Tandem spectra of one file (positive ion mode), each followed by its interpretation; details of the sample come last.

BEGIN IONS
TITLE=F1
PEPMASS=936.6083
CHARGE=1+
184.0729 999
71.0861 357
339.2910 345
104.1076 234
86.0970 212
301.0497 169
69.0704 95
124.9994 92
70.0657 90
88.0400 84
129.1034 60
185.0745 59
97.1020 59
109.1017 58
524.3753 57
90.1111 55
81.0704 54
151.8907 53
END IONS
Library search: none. No formula scored well. Small ions: 109.1017 C8H13+, 104.1076 C5H14NO+, 97.1020 C7H13+, 88.0400 C3H6NO2+, 86.0970 C5H12N+, 81.0704 C6H9+, 71.0861 C5H11+, 70.0657 C4H8N+, 69.0704 C5H9+.

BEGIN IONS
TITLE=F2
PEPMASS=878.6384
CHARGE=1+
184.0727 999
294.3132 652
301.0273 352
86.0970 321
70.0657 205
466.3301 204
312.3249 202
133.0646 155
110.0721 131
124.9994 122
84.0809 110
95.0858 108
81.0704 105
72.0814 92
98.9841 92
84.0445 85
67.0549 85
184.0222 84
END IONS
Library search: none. No formula scored well. Small ions: 95.0858 C7H11+, 86.0970 C5H12N+, 84.0809 C5H10N+, 84.0445 C4H6NO+, 81.0704 C6H9+, 72.0814 C4H10N+, 70.0657 C4H8N+, 67.0549 C5H7+.

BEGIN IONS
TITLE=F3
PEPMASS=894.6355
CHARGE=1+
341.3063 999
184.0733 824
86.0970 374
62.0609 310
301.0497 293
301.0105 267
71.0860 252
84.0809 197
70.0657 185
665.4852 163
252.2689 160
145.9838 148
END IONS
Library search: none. No formula scored well. Small ions: 86.0970 C5H12N+, 84.0809 C5H10N+, 71.0860 C5H11+, 70.0657 C4H8N+, 62.0609 C2H8NO+.

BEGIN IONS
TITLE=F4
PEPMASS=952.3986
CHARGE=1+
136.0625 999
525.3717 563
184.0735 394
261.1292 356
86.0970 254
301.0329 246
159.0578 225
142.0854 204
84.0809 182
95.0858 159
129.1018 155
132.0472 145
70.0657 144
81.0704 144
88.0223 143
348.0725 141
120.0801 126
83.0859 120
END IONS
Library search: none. No formula scored well. Small ions: 95.0858 C7H11+, 86.0970 C5H12N+, 84.0809 C5H10N+, 83.0859 C6H11+, 81.0704 C6H9+, 70.0657 C4H8N+.

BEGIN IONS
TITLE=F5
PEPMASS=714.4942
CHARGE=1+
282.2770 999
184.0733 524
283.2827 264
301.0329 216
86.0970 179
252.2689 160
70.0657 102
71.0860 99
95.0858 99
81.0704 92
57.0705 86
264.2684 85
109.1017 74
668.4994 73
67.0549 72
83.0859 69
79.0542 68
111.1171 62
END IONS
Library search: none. No formula scored well. Small ions: 111.1171 C8H15+, 109.1017 C8H13+, 95.0858 C7H11+, 86.0970 C5H12N+, 83.0859 C6H11+, 81.0704 C6H9+, 79.0542 C6H7+, 71.0860 C5H11+, 70.0657 C4H8N+, 67.0549 C5H7+, 57.0705 C4H9+.

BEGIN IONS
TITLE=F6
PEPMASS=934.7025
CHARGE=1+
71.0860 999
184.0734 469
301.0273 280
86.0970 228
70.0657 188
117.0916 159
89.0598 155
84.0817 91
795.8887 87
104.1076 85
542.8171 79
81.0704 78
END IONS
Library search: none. No formula scored well. Small ions: 117.0916 C6H13O2+, 104.1076 C5H14NO+, 89.0598 C4H9O2+, 86.0970 C5H12N+, 81.0704 C6H9+, 71.0860 C5H11+, 70.0657 C4H8N+.

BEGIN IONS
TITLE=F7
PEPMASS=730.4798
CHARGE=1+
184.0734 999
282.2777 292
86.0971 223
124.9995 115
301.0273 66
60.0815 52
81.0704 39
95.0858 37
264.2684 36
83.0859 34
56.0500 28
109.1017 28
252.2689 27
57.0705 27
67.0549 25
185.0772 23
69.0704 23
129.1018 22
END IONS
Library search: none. No formula scored well. Small ions: 86.0971 C5H12N+, 60.0815 C3H10N+.

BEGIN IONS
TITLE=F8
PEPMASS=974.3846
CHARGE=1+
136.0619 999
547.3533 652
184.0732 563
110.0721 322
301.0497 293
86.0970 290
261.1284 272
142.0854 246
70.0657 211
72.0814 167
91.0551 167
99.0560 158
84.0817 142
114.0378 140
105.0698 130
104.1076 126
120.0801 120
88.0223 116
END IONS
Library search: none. No formula scored well. Small ions: 136.0619 C5H6N5+, 105.0698 C8H9+, 104.1076 C5H14NO+, 99.0560 C4H7N2O+, 91.0551 C7H7+, 86.0970 C5H12N+, 72.0814 C4H10N+, 70.0657 C4H8N+.

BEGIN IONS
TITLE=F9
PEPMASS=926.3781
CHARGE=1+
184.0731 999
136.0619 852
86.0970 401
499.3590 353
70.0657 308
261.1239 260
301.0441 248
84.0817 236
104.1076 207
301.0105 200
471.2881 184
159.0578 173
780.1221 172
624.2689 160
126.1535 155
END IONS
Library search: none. No formula scored well. Small ions: 136.0619 C5H6N5+, 104.1076 C5H14NO+, 86.0970 C5H12N+, 70.0657 C4H8N+.

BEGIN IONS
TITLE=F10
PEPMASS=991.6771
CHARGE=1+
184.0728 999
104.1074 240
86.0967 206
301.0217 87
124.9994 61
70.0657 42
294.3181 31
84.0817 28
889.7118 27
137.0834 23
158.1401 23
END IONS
Ion formula probably C48H101N2O14P2+. Estimated probability 0.73.
Fragment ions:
  184.0728: C5H15NO4P+
  124.9994: C2H6O4P+
  104.1074: C5H14NO+
  86.0967: C5H12N+
  70.0657: C4H8N+

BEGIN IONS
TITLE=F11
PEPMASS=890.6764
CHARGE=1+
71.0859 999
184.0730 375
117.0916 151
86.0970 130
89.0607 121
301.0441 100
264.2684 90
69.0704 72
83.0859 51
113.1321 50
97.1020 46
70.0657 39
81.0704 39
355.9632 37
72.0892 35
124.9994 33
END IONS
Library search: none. No formula scored well. Small ions: 117.0916 C6H13O2+, 113.1321 C8H17+, 86.0970 C5H12N+, 83.0859 C6H11+, 71.0859 C5H11+, 69.0704 C5H9+.

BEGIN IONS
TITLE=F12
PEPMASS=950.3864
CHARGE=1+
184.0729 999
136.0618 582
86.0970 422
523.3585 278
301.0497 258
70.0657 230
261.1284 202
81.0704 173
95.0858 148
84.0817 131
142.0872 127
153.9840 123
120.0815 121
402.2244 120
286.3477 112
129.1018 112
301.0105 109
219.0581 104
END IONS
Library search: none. No formula scored well. Small ions: 136.0618 C5H6N5+, 95.0858 C7H11+, 86.0970 C5H12N+, 81.0704 C6H9+, 70.0657 C4H8N+.

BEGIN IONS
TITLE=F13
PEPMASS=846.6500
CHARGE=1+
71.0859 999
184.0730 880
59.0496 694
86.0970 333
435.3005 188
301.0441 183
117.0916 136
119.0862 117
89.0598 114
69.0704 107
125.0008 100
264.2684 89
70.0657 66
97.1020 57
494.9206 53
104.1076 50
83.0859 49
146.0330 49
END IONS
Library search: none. No formula scored well. Small ions: 119.0862 C9H11+, 117.0916 C6H13O2+, 104.1076 C5H14NO+, 97.1020 C7H13+, 89.0598 C4H9O2+, 86.0970 C5H12N+, 71.0859 C5H11+, 70.0657 C4H8N+, 69.0704 C5H9+, 59.0496 C3H7O+.

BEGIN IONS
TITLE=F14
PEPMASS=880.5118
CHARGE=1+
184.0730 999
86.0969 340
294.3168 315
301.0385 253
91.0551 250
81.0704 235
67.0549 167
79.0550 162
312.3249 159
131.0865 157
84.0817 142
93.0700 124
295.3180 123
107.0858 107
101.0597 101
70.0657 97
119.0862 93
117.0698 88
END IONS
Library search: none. No formula scored well. Small ions: 119.0862 C9H11+, 117.0698 C9H9+, 107.0858 C8H11+, 101.0597 C5H9O2+, 93.0700 C7H9+, 91.0551 C7H7+, 86.0969 C5H12N+, 81.0704 C6H9+, 79.0550 C6H7+, 70.0657 C4H8N+, 67.0549 C5H7+.

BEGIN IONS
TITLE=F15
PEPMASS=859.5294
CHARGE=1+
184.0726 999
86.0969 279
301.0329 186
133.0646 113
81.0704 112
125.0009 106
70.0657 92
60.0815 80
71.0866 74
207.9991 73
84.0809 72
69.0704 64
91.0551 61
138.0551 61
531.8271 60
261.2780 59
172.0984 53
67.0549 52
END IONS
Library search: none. No formula scored well. Small ions: 138.0551 C7H8NO2+, 91.0551 C7H7+, 86.0969 C5H12N+, 84.0809 C5H10N+, 81.0704 C6H9+, 70.0657 C4H8N+, 69.0704 C5H9+, 67.0549 C5H7+, 60.0815 C3H10N+.

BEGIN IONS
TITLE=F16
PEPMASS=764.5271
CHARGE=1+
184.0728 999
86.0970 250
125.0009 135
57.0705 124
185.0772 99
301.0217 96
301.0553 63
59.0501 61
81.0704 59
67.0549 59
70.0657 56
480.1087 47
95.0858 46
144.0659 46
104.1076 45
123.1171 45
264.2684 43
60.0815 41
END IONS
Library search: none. No formula scored well. Small ions: 86.0970 C5H12N+, 81.0704 C6H9+, 70.0657 C4H8N+, 67.0549 C5H7+, 57.0705 C4H9+.

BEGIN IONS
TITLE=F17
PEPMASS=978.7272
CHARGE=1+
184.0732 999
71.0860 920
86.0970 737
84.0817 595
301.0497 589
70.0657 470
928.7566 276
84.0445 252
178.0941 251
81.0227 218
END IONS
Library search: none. No formula scored well. Small ions: 86.0970 C5H12N+, 84.0445 C4H6NO+, 71.0860 C5H11+, 70.0657 C4H8N+.

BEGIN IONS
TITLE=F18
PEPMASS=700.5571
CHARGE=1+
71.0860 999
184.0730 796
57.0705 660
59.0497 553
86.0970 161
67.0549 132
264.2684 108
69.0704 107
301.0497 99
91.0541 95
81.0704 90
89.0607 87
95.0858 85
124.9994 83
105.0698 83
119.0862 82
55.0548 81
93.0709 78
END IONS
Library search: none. No formula scored well. Small ions: 119.0862 C9H11+, 105.0698 C8H9+, 95.0858 C7H11+, 91.0541 C7H7+, 86.0970 C5H12N+, 81.0704 C6H9+, 71.0860 C5H11+, 69.0704 C5H9+, 67.0549 C5H7+, 59.0497 C3H7O+, 57.0705 C4H9+, 55.0548 C4H7+.

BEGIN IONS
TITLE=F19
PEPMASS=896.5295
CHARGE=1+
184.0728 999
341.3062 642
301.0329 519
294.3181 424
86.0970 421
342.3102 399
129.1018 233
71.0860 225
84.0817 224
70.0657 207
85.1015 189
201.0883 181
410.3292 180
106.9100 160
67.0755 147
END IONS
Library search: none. No formula scored well. Small ions: 86.0970 C5H12N+, 85.1015 C6H13+, 71.0860 C5H11+, 70.0657 C4H8N+.

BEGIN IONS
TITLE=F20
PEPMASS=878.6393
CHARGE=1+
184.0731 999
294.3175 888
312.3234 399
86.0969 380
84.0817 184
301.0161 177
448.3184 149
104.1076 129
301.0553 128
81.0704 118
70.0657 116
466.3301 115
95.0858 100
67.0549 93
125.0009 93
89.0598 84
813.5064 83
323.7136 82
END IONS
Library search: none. No formula scored well. Small ions: 104.1076 C5H14NO+, 95.0858 C7H11+, 89.0598 C4H9O2+, 86.0969 C5H12N+, 81.0704 C6H9+, 70.0657 C4H8N+, 67.0549 C5H7+.

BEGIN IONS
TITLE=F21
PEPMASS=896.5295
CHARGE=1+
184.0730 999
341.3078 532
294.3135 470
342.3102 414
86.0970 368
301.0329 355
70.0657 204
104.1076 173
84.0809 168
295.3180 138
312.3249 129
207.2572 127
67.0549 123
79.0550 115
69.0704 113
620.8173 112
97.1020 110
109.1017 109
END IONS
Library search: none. No formula scored well. Small ions: 109.1017 C8H13+, 104.1076 C5H14NO+, 97.1020 C7H13+, 86.0970 C5H12N+, 84.0809 C5H10N+, 79.0550 C6H7+, 70.0657 C4H8N+, 69.0704 C5H9+, 67.0549 C5H7+.

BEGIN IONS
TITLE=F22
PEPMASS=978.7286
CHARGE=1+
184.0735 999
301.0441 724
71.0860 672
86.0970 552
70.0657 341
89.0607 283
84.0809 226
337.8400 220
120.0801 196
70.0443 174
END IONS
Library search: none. No formula scored well. Small ions: 86.0970 C5H12N+, 84.0809 C5H10N+, 71.0860 C5H11+, 70.0657 C4H8N+.

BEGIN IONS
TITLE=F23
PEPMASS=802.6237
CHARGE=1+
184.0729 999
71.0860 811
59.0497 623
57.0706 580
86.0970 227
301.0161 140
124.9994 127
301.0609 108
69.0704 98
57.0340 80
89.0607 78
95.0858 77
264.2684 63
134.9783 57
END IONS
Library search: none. No formula scored well. Small ions: 95.0858 C7H11+, 86.0970 C5H12N+, 71.0860 C5H11+, 69.0704 C5H9+, 59.0497 C3H7O+, 57.0706 C4H9+, 57.0340 C3H5O+.

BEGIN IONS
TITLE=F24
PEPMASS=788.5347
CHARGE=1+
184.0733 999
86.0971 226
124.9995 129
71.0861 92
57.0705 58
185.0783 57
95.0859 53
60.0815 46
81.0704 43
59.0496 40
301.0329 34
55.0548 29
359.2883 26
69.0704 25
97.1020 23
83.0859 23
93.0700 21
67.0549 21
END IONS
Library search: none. No formula scored well. Small ions: 95.0859 C7H11+, 86.0971 C5H12N+, 71.0861 C5H11+, 57.0705 C4H9+.

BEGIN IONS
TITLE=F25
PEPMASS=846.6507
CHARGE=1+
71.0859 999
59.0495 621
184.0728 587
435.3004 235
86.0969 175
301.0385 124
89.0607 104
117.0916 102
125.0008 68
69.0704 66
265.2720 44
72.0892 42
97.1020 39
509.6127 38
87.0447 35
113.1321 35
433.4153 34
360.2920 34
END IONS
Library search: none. No formula scored well. Small ions: 117.0916 C6H13O2+, 86.0969 C5H12N+, 71.0859 C5H11+, 69.0704 C5H9+, 59.0495 C3H7O+.

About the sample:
Species named by the depositors: Rattus norvegicus
Acquired on: Thermo Q Exactive HF-X Orbitrap
Sample metadata: method: positive ion mode, reversed phase HSS T3; chromatography: Reversed phase; ACQUITY UPLC HSS T3 (100 x 2.1mm,1.8um); material: Rat H9C2 cell line
Title: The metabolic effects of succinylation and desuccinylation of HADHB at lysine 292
